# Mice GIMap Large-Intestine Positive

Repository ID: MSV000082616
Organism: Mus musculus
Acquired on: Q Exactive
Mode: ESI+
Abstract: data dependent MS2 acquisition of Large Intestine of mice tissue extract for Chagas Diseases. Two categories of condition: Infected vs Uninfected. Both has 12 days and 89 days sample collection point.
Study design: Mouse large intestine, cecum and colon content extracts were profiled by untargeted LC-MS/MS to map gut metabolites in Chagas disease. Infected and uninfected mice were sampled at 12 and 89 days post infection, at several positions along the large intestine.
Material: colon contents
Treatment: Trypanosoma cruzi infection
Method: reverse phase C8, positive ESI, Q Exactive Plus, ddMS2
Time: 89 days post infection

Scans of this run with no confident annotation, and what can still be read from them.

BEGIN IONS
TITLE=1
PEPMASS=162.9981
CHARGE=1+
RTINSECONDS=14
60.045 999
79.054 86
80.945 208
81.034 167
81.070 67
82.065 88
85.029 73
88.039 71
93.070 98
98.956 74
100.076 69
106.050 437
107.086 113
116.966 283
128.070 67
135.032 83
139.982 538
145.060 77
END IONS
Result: Likely inorganic or metal-containing ion. A better scan would help confirm this.

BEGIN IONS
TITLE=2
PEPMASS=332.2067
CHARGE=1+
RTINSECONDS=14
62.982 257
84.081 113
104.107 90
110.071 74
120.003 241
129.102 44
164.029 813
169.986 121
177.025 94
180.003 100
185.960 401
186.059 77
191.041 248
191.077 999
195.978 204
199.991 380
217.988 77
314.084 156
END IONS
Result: Low-mass fragments fit 110.071 C5H8N3+, 104.107 C5H14NO+, 84.081 C5H10N+.

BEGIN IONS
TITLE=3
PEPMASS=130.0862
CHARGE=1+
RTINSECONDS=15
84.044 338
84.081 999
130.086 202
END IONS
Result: [M+H]+ of C6H11NO2; best candidate, uncertain: Pipecolic acid, O=C(O)C1CCCCN1.
Peak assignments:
- 130.086: C6H12NO2+ precursor
- 84.081: C5H10N+ loss of CH2O2
- 84.044: C4H6NO+ loss of C2H6O
Structure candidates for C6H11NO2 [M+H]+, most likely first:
- Pipecolic acid, O=C(O)C1CCCCN1 (70%)
- other (30%)

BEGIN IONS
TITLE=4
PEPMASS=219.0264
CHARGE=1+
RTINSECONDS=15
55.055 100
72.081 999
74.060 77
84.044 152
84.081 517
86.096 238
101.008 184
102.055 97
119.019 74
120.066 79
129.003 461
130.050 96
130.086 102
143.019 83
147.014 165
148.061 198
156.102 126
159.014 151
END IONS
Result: Low-mass fragments fit 130.050 C5H8NO3+, 102.055 C4H8NO2+, 84.044 C4H6NO+, 74.060 C3H8NO+. Commonly read as 84.044 (glutamate or glutamine fragment), though other structures fit.

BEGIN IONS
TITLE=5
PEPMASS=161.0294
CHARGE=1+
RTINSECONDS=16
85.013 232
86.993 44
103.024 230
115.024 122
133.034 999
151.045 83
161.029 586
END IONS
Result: Likely magnesium adduct ion: MgC4H9O5+.

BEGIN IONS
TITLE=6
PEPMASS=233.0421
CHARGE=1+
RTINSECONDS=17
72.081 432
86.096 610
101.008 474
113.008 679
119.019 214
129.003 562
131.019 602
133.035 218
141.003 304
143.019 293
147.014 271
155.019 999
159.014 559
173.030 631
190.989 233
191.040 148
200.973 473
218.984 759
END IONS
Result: Low-mass fragments fit 72.081 C4H10N+.

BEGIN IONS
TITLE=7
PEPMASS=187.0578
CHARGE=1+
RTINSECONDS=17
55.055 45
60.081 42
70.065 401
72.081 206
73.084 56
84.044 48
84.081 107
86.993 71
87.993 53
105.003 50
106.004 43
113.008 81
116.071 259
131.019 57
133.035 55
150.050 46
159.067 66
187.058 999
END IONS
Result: Low-mass fragments fit 84.044 C4H6NO+, 55.055 C4H7+.

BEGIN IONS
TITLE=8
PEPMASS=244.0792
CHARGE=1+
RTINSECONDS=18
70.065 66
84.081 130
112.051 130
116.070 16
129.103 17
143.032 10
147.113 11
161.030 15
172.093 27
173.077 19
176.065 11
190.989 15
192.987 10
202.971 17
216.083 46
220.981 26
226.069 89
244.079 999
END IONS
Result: Ion C8H15NNaO6+, likely [M+Na]+ of C8H15NO6; structure open. A better scan would help confirm this.
Peak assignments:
- 244.079: C8H15NNaO6+ precursor
- 226.069: C8H13NNaO5+ loss of H2O
- 143.032: C4H8NaO4+ loss of C4H7NO2
- 116.070: C5H10NO2+ loss of C3H5NaO4
- 84.081: C5H10N+ loss of C3H5NaO6
- 70.065: C4H8N+ loss of C4H7NaO6
Structure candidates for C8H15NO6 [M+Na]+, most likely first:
- N-Acetyl-D-Mannosamine, CC(=O)NC(C=O)C(O)C(O)C(O)CO (17%)
- N-acetylglucosamine, CC(=O)NC1C(O)OC(CO)C(O)C1O (9%)
- other (74%)

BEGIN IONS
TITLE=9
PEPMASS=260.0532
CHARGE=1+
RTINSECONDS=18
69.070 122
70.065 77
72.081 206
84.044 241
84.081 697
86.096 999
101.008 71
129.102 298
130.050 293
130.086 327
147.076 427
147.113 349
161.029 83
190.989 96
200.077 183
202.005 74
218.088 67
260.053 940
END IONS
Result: Ion formula probably C6H15NO8P+. The call may need more than this one scan.
Peak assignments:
- 260.053: C6H15NO8P+ precursor
- 130.086: C6H12NO2+ loss of H3O6P
- 130.050: C5H8NO3+ loss of CH7O5P
- 86.096: C5H12N+ loss of CH3O8P
- 84.081: C5H10N+ loss of CH5O8P
- 84.044: C4H6NO+ loss of C2H9O7P
- 72.081: C4H10N+ loss of C2H5O8P
- 70.065: C4H8N+ loss of C2H7O8P
- 69.070: C5H9+ loss of CH6NO8P
Structure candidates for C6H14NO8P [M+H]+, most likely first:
- glycero-3-phosphoserine, NC(COP(=O)(O)OCC(O)CO)C(=O)O (33%)
- other (67%)

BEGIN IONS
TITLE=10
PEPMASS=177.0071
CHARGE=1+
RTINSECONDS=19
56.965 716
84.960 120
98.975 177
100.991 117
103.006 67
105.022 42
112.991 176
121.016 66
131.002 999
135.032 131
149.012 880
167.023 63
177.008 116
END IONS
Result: Likely metal adduct ion.

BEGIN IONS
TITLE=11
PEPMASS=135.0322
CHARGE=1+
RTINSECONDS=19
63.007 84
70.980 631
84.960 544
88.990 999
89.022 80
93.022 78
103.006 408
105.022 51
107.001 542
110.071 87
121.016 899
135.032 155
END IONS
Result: Likely magnesium adduct ion: MgC3H11O2S+.

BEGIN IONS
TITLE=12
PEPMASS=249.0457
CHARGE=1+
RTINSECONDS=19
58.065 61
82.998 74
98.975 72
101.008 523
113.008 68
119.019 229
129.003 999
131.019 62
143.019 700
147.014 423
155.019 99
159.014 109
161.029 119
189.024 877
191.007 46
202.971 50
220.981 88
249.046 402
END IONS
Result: Mass differences fit C2H4O2 to 189.024.

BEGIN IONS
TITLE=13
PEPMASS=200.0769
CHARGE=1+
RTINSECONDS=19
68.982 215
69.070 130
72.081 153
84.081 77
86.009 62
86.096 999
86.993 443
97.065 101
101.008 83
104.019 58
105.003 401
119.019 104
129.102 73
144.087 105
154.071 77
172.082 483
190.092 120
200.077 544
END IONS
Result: Mass differences fit CO to 172.082. Low-mass fragments fit 129.102 C6H13N2O+.

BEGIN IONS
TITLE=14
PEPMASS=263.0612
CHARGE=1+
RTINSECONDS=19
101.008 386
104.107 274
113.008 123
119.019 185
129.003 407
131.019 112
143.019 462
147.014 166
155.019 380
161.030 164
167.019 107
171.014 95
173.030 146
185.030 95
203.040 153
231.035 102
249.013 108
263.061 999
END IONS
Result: Mass differences fit CH4O to 231.035, C2H4O2 to 203.040, C5H8O4 to 131.019, C6H10O5 to 101.008.

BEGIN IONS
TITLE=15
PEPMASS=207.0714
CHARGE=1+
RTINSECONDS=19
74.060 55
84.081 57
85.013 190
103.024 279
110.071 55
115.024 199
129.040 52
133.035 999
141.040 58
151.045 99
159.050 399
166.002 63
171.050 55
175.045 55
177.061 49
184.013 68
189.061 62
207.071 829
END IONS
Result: Unknown.

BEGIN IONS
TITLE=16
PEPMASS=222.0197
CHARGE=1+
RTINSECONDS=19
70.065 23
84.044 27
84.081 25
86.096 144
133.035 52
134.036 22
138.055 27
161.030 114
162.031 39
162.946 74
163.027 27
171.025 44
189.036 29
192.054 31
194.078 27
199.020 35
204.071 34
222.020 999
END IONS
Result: Ion formula probably C5H13KNO4S+. The call may need more than this one scan.

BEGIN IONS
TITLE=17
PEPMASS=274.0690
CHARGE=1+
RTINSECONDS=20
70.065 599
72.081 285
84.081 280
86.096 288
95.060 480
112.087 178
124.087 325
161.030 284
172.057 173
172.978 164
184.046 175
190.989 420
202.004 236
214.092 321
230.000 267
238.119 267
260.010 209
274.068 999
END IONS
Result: Low-mass fragments fit 124.087 C6H10N3+, 112.087 C5H10N3+, 95.060 C5H7N2+, 86.096 C5H12N+, 84.081 C5H10N+, 72.081 C4H10N+, 70.065 C4H8N+. Commonly read as 86.096 (leucine or isoleucine immonium), 84.081 (lysine or pipecolate immonium), 70.065 (proline immonium), though other structures fit.

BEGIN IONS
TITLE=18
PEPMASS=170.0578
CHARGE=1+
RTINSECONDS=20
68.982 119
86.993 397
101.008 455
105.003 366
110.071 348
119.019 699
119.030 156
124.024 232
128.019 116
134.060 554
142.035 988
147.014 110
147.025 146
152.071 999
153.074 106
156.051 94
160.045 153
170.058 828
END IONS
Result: Ion formula probably C6H13KNO2+. This ion alone may not settle the call. Much of the strong signal is not assigned to this ion.

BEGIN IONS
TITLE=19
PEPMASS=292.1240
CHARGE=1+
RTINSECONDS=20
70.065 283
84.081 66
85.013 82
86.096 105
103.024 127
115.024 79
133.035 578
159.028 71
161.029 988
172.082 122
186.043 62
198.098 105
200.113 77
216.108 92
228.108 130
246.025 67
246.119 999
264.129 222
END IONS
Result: Mass differences fit CO to 264.129, CH2O2 to 246.119, CH2O2 + H2O to 228.108. Low-mass fragments fit 86.096 C5H12N+, 84.081 C5H10N+, 70.065 C4H8N+. Commonly read as 70.065 (proline immonium), though other structures fit.

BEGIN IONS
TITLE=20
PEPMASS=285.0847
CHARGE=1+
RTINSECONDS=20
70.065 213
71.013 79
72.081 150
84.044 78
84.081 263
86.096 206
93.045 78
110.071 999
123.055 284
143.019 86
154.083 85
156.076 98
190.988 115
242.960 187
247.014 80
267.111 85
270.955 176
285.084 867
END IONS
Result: Ion formula probably C10H18KN2O5+. This ion alone may not settle the call.

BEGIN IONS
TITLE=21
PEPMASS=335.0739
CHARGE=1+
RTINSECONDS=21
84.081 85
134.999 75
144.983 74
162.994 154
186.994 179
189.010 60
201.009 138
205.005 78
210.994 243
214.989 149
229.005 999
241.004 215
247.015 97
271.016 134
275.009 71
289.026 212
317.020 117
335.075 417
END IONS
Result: Low-mass fragments fit 84.081 C5H10N+.

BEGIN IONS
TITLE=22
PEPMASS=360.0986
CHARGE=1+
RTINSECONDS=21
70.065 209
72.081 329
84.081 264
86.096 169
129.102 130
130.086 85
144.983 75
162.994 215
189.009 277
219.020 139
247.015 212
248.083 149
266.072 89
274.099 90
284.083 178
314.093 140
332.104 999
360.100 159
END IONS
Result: Likely metal adduct ion.

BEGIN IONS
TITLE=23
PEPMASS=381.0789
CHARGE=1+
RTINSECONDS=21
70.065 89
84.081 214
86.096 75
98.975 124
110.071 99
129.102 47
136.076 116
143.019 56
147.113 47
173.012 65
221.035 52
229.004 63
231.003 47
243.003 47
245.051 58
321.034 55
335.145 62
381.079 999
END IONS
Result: Low-mass fragments fit 147.113 C6H15N2O2+, 136.076 C8H10NO+, 129.102 C6H13N2O+, 110.071 C5H8N3+, 86.096 C5H12N+, 84.081 C5H10N+, 70.065 C4H8N+. Commonly read as 136.076 (tyrosine immonium), 110.071 (histidine immonium), 86.096 (leucine or isoleucine immonium), though other structures fit.

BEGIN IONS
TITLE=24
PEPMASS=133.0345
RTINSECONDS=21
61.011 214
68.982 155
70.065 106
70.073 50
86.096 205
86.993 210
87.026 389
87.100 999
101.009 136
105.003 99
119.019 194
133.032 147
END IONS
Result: Mass differences fit CH4O to 101.009, C2H6O to 86.993.

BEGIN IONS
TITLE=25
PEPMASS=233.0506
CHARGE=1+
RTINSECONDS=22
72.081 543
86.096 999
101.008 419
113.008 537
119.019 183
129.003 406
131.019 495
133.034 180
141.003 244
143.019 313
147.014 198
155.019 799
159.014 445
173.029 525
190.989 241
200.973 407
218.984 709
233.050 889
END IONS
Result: Mass differences fit C2H4O2 to 173.029, C5H8O4 to 101.008.
